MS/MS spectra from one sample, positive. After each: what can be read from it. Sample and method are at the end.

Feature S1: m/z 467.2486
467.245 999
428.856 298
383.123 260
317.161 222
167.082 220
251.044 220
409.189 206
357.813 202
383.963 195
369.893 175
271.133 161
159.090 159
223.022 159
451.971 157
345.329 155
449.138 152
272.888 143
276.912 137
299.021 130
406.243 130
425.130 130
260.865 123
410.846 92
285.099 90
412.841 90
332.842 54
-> Ion formula probably C19H40NaO11+. This ion alone may not settle the call. Some main peaks are unassigned, so the spectrum may be mixed. Retention time: 2.6 min.

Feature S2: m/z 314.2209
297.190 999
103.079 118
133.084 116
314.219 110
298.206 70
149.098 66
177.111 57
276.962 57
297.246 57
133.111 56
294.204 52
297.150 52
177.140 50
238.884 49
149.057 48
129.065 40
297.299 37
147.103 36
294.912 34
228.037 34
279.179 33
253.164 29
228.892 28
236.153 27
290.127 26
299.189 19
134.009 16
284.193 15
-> Ion C13H32NO7+, likely [M+NH4]+ of C13H28O7; structure open. A better scan would help confirm this. Retention time: 2.5 min.
Possible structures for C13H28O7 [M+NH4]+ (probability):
hexaethylene glycol monomethyl ether, COCCOCCOCCOCCOCCOCCO 37%
not listed 63%

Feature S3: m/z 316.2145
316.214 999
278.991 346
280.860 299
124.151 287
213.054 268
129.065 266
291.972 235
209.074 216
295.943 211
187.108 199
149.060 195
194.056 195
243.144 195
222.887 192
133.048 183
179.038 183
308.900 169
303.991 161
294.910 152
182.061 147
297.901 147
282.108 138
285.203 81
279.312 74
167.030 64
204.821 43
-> Ion formula probably C16H30NO5+. A better scan would help confirm this. Some main peaks are unassigned, so the spectrum may be mixed. Retention time: 2.3 min.

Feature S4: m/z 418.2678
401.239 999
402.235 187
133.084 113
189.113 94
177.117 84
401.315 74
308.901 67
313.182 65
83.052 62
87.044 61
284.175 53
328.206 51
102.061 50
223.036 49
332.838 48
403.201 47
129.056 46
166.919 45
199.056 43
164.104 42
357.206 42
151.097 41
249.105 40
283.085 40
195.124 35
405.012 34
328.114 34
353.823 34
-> Ion C17H40NO10+, likely [M+NH4]+ of C17H36O10; structure open. Likely class: Glycerolipids. A better scan would help confirm this. Retention time: 2.4 min.

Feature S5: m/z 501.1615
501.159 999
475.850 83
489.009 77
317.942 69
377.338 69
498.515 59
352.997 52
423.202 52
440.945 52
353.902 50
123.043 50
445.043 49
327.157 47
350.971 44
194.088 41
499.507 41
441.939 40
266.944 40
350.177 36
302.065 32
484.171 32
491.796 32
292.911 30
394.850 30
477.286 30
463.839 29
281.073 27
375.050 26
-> Ion formula probably C20H30NaO13+. This ion alone may not settle the call. Retention time: 2.3 min.

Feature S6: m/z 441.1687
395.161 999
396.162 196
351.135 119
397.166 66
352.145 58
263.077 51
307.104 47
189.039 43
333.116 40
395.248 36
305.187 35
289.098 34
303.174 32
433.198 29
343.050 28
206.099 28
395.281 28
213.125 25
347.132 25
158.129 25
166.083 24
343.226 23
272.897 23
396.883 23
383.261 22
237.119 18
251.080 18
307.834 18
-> Tentative formulas, best first: C20H29N2O7S+ (score 0.21, explains 86%). Neutral losses: CH2O2 to 395.161. Retention time: 2.2 min.

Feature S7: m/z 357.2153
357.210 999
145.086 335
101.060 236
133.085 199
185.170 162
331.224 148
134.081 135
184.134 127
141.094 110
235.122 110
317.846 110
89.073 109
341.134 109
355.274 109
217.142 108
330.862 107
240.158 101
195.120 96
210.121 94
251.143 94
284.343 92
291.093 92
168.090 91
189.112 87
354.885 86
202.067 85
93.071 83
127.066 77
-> Ion formula probably C15H33O9+. A better scan would help confirm this. Retention time: 2.2 min.

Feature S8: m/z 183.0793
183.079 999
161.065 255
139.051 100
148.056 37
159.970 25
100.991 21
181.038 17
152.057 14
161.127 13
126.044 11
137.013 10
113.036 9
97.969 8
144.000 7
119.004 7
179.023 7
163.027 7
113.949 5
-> Reads as inorganic or metal-containing ion. A better scan would help confirm this. Retention time: 2.3 min.

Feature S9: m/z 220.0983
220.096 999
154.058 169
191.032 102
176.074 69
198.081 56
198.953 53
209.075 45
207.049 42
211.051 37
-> Ion formula probably C12H14NO3+. A better scan would help confirm this. Retention time: 2.4 min.

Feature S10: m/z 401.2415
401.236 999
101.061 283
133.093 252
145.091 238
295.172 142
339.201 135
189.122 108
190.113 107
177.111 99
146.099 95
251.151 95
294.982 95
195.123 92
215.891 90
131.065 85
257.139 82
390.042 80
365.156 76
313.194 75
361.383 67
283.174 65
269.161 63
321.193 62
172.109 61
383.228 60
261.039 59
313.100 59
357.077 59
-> Ion formula probably C17H37O10+. A better scan would help confirm this. Retention time: 2.4 min.

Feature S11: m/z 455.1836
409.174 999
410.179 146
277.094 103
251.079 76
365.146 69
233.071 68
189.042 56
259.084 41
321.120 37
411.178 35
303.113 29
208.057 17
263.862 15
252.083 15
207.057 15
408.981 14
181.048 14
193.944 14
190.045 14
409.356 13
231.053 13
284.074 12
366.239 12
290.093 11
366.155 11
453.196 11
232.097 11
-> Reads as metal adduct ion. Retention time: 2.4 min.

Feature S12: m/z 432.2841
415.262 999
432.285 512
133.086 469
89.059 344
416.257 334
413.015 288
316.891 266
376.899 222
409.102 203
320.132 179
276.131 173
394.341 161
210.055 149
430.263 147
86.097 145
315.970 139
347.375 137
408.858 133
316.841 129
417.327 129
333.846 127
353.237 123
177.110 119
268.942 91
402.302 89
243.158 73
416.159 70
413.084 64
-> Ion formula probably C18H42NO10+. A better scan would help confirm this. Retention time: 2.7 min.

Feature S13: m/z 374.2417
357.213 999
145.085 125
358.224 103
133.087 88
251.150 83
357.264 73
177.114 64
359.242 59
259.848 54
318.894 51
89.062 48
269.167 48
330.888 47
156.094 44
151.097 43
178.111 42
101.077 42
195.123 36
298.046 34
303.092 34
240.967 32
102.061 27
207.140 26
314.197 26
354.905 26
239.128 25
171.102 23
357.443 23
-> Ion C15H36NO9+, likely [M+NH4]+ of C15H32O9; structure open. Likely class: Glycerolipids. A better scan would help confirm this. Retention time: 2.2 min.
Possible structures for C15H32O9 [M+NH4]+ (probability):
OCCOCCOCCOCCOCC(O)COCCOCCO (in silico) 5%
1,3-bis[2-[2-(2-hydroxyethoxy)ethoxy]ethoxy]propan-2-ol, OCCOCCOCCOCC(O)COCCOCCOCCO 5%
OCCOCCOCCOCCOCCOCC(O)COCCO (in silico) 3%
not listed 87%

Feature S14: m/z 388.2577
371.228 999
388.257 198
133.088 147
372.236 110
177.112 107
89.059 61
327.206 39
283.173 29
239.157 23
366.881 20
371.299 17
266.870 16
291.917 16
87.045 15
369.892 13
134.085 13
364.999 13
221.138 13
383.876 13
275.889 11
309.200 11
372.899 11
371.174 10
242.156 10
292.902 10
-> [M+NH4]+ of C16H34O9, probably Octaethylene glycol, OCCOCCOCCOCCOCCOCCOCCOCCO. Likely class: Organooxygen compounds. Retention time: 2.5 min.
Possible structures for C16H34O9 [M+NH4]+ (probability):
Octaethylene glycol, OCCOCCOCCOCCOCCOCCOCCOCCO 88%
not listed 12%

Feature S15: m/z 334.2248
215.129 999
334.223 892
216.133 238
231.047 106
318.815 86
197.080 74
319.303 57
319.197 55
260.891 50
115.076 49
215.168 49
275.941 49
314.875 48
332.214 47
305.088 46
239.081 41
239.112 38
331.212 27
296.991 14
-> Tentative formulas, best first: C16H32NO6+ (score 0.08, explains 33%). Retention time: 2.6 min.

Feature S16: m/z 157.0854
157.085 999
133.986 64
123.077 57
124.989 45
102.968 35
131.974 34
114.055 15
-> Ion formula probably C8H13O3+. A better scan would help confirm this. Retention time: 2.7 min.

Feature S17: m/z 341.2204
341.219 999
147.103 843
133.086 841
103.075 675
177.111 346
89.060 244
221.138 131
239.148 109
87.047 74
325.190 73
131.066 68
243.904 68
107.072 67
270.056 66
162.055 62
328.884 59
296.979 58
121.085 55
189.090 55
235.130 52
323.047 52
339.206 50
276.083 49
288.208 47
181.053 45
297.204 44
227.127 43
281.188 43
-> Ion formula probably C15H33O8+. Likely class: Organooxygen compounds. Retention time: 2.6 min.
Possible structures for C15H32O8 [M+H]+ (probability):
COCCOCCOCCOCCOCCOCCOCCO 43%
not listed 57%

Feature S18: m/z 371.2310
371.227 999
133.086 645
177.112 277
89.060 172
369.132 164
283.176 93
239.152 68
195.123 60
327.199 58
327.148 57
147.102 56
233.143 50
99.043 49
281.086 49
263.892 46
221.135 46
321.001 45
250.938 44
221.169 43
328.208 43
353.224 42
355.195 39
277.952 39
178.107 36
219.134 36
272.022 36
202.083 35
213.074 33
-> Ion formula probably C16H35O9+. Retention time: 2.5 min.

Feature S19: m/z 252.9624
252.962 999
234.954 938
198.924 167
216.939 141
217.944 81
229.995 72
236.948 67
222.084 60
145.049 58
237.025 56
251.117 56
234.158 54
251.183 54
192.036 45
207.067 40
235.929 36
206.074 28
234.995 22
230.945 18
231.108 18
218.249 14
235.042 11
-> Reads as inorganic or metal-containing ion. Retention time: 2.4 min.

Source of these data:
Organism or sample type: Homo sapiens
Acquired on: maXis
Extract: ethanol-water 1:1
Method: C18 reverse phase, ESI positive, maXis
Clinical group: healthy
Material: facial skin swab
Data set: Shiseido skin samples
